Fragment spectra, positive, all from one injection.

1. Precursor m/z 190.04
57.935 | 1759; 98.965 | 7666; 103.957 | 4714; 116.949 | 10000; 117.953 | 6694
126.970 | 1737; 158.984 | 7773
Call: Likely inorganic or metal-containing ion. This scan alone may not settle the call. Elutes at 17.1 min.

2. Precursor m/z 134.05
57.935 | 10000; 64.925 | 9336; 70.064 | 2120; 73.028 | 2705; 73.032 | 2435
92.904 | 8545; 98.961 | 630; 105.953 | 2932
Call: Likely inorganic or metal-containing ion. Elutes at 17.1 min.

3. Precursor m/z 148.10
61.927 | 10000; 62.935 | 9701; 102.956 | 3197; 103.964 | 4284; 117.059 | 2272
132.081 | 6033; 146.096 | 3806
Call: Likely inorganic or metal-containing ion. Elutes at 17.1 min.

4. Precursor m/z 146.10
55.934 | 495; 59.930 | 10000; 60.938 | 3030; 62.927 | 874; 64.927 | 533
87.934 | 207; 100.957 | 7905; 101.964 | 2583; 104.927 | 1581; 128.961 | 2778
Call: Likely inorganic or metal-containing ion. Elutes at 17.1 min.

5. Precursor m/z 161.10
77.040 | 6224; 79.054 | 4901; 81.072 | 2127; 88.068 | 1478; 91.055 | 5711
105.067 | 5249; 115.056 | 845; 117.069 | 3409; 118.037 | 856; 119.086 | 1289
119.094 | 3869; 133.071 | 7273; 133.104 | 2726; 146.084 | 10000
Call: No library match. No confident formula. Elutes at 17.1 min.

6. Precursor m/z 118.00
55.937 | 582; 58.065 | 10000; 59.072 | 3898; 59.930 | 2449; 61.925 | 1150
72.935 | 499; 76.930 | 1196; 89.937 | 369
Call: Likely inorganic or metal-containing ion. This scan alone may not settle the call. Elutes at 17.1 min.

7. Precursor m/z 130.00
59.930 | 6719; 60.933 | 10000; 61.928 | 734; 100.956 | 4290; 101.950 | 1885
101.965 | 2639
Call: Likely inorganic or metal-containing ion. Elutes at 17.1 min.

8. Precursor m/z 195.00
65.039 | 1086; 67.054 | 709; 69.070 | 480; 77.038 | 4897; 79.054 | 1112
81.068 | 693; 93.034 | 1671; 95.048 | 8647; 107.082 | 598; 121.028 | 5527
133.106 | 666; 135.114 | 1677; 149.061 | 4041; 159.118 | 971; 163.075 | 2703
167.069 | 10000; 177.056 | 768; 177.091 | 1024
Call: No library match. No confident formula. Fragments with one fitting formula: 121.028 C7H5O2+. Elutes at 17.1 min.

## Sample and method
Source: Mus musculus
Acquired on: ABI Sciex 5600 TripleTOF
Study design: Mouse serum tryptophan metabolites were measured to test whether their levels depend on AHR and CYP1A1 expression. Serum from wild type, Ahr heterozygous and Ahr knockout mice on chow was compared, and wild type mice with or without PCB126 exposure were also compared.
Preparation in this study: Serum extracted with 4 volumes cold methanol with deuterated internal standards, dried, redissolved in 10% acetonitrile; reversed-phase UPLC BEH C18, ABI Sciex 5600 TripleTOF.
Material: serum
Treatment: none (chow diet)
Genotype: wild type
Run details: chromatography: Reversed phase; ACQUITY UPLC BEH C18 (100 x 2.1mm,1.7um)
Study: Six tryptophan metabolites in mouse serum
